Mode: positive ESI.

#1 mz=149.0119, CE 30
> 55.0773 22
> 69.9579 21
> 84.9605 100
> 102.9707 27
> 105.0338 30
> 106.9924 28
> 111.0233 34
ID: Reads as inorganic or metal-containing ion. RT = 9.8 min

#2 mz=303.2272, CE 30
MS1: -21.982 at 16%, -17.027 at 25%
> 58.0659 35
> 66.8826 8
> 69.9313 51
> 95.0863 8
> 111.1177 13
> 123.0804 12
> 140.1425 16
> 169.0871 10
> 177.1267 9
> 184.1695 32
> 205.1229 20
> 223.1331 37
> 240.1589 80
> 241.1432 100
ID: By mass alone: 111.1177 C8H15+, 95.0863 C7H11+, 58.0659 C3H8N+. Formula: undetermined. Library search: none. RT = 9.8 min

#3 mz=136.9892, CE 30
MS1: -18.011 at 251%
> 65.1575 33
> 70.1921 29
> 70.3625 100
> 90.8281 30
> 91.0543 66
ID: Likely iron adduct ion: FeC2H9O3+. This scan alone may not settle the call. RT = 9.8 min

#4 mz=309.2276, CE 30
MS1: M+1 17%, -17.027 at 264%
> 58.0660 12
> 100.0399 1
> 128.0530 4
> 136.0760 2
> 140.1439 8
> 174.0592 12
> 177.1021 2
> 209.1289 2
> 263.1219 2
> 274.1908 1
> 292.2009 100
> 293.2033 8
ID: The ion is C16H29N4O2+. This ion alone may not settle the call. RT = 9.8 min

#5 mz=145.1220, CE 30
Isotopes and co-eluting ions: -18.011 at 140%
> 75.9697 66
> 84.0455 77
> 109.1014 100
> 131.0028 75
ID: C8H17O2+; most likely C8H16O2 as [M+H]+. No structure assigned. Much of the strong signal is not assigned to this ion. RT = 9.8 min

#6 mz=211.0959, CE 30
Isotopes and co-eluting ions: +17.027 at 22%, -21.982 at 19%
> 57.0709 3
> 58.0664 6
> 73.0402 5
> 81.0707 3
> 93.0708 2
> 95.0863 5 C7H11+
> 97.0654 3
> 105.0338 49 C7H5O+
> 109.1014 6 C8H13+
> 121.1011 2
> 123.0817 5 C8H11O+ (C3H4O3 lost)
> 133.1011 4 C10H13+ (CH2O4 lost)
> 135.0803 3
> 137.0979 2
> 147.1178 4
> 149.0594 100 C9H9O2+ (C2H6O2 lost)
> 150.0639 6
> 151.1117 16
> 165.0908 4 C10H13O2+ (CH2O2 lost)
> 175.1116 5
> 193.1213 7
> 194.1538 2
ID: Tentatively 2-(2-Hydroxyethoxy)ethyl benzoate, O=C(OCCOCCO)c1ccccc1 (C11H14O4, [M+H]+). RT = 9.8 min.
Structure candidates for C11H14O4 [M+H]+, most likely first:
- 2-(2-Hydroxyethoxy)ethyl benzoate, O=C(OCCOCCO)c1ccccc1: 0.53
- not listed: 0.47

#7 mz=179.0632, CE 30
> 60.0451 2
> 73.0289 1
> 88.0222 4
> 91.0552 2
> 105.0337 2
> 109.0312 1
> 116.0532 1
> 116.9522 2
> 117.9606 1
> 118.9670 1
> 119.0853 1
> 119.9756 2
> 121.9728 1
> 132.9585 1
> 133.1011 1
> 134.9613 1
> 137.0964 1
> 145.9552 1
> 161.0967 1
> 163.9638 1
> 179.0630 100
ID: Reads as inorganic or metal-containing ion. This scan alone may not settle the call. RT = 9.8 min

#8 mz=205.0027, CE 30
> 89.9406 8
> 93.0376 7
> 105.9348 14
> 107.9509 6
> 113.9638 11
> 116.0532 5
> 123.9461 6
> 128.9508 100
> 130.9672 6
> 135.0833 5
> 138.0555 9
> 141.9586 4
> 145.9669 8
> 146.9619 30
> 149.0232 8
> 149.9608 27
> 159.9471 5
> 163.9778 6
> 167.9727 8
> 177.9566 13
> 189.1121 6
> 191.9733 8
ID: Reads as inorganic or metal-containing ion. RT = 9.9 min

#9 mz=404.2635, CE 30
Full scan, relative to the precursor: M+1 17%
> 57.0709 64 C4H9+
> 58.0659 85
> 71.0863 81 C5H11+
> 73.8973 29
> 74.0971 53
> 74.9686 27
> 85.1018 30 C6H13+
> 88.0763 43
> 97.0654 100 C6H9O+
> 102.0914 36
> 115.0753 39 C6H11O2+
> 123.0804 40 C8H11O+
> 137.0964 47 C9H13O+
> 140.1425 54
> 149.0250 33
> 153.0921 46 C9H13O2+
> 169.0850 55
> 199.0956 30
> 209.1174 46 C12H17O3+
> 272.1482 27
ID: Best ion formula, uncertain: C20H38NO7+. This scan alone may not settle the call. RT = 9.9 min

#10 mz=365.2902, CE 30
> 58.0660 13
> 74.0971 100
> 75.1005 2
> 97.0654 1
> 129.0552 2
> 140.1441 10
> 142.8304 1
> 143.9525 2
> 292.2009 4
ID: By mass alone: 140.1441 C9H18N+, 74.0971 C4H12N+. Formula candidates: C20H37N4O2+, score 0.43. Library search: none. RT = 9.9 min

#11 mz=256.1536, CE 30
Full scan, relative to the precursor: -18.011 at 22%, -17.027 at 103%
> 57.0709 29 C4H9+
> 58.0659 18 C3H8N+
> 69.0707 29 C5H9+
> 71.0715 37
> 72.0817 32 C4H10N+
> 81.0707 39 C6H9+
> 85.0653 18 C5H9O+
> 89.0605 32 C4H9O2+
> 95.0863 24 C7H11+
> 97.0654 38 C6H9O+
> 109.1014 23 C8H13+
> 111.0455 19
> 121.1011 18 C9H13+
> 123.1166 29 C9H15+
> 135.1161 19
> 137.0964 16 C9H13O+
> 161.0963 100 C11H13O+ (C2H9NO3 lost)
> 162.1001 25
> 179.1062 34
> 181.0867 21 C10H13O3+ (C3H9NO lost)
> 193.1239 18 C12H17O2+ (CH5NO2 lost)
> 251.0305 18
ID: Best ion formula, uncertain: C13H22NO4+. RT = 9.9 min

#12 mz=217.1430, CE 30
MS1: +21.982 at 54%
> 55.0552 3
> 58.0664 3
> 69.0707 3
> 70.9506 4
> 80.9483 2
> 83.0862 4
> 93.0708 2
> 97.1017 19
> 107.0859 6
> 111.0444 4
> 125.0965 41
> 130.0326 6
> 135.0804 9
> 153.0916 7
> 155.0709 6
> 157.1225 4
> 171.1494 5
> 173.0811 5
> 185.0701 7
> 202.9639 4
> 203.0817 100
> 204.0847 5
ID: C11H21O4+; most likely C11H20O4 as [M+H]+. No structure assigned. Much of the strong signal is not assigned to this ion. RT = 9.9 min

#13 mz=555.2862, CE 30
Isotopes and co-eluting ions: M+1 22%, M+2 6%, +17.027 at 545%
> 56.0503 5 C3H6N+
> 58.0660 1
> 86.0607 5 C4H8NO+
> 89.0607 2
> 100.0760 1
> 102.0553 1
> 112.0758 2
> 114.0553 12 C5H8NO2+
> 142.0499 4 C6H8NO3+
> 160.0603 100 C6H10NO4+
> 161.0636 3
> 204.0872 2
ID: Tentatively [N-]=[N+]=NCCOCCOCCOCCOCCOCCOCCOCCOCCNC(=O)COCC(=O)O (C22H42N4O12, [M+H]+). Likely class: Carboxylic acids and derivatives. RT = 9.9 min.
Structure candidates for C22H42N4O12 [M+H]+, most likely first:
- [N-]=[N+]=NCCOCCOCCOCCOCCOCCOCCOCCOCCNC(=O)COCC(=O)O: 0.64
- not listed: 0.36

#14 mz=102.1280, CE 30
> 55.0548 1 C4H7+ (C2H9N lost)
> 57.0709 1 C4H9+ (C2H7N lost)
> 58.0660 5 C3H8N+ (C3H8 lost)
> 71.0499 1
> 72.0818 2 C4H10N+ (C2H6 lost)
> 74.0971 15 C4H12N+ (C2H4 lost)
> 85.0288 1
> 87.0682 1
> 102.1286 100 precursor
ID: [M+H]+ of C6H15N, probably Triethylamine, CCN(CC)CC. RT = 9.9 min.
Structure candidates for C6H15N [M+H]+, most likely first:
- Triethylamine, CCN(CC)CC: 0.77
- not listed: 0.23

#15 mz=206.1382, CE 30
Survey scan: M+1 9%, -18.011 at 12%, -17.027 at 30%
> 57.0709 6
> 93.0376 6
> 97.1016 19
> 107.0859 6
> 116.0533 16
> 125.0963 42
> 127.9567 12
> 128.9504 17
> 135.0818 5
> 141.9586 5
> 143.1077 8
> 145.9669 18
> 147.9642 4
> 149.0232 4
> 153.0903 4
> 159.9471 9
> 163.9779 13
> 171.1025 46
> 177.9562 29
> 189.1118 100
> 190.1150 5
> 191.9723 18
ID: C9H20NO4+; most likely C9H16O4 as [M+NH4]+. No structure assigned. RT = 9.9 min

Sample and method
Organism or sample type: Homo sapiens
Acquired on: Agilent 6545 QTOF
Preparation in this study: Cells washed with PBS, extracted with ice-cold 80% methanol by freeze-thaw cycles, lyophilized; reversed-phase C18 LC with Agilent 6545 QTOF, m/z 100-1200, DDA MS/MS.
Material: breast cancer cells
Extract: 80% methanol
Genotype: KDM2B knockdown (shKDM2B)
Strain: MDA-MB-231
Run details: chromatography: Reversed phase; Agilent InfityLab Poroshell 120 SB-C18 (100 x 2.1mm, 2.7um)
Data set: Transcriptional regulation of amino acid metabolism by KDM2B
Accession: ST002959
